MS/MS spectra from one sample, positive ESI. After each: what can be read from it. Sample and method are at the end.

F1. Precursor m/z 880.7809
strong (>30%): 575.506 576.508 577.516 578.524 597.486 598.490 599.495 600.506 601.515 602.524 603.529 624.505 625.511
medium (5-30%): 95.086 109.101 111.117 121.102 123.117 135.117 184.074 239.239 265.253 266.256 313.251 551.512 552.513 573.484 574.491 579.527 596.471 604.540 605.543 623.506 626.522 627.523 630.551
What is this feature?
Low-mass fragments fit 135.117 C10H15+, 123.117 C9H15+, 121.102 C9H13+, 111.117 C8H15+, 109.101 C8H13+, 95.086 C7H11+. No formula scored well. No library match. RT = 70.7 min

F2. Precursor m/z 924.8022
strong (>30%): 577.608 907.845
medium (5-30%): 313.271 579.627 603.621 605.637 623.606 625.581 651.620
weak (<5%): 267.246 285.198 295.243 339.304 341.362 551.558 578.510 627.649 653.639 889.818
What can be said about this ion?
Ion formula C59H106NO6+; adduct and structure open. A better scan would help confirm this. RT = 70.7 min

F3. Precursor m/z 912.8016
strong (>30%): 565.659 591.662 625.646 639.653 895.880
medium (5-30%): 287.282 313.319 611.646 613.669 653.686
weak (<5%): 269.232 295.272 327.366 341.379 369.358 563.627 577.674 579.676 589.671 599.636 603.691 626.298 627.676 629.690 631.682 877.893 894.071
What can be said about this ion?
Ion formula probably C58H106NO6+. RT = 70.8 min

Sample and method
Source: Homo sapiens
Instrument: LTQ Orbitrap Velos
Time: 0 hours
Treatment: icMERS-CoV infection
Method: lipidomics, positive mode
Material: Calu-3 2B4 cells
Title: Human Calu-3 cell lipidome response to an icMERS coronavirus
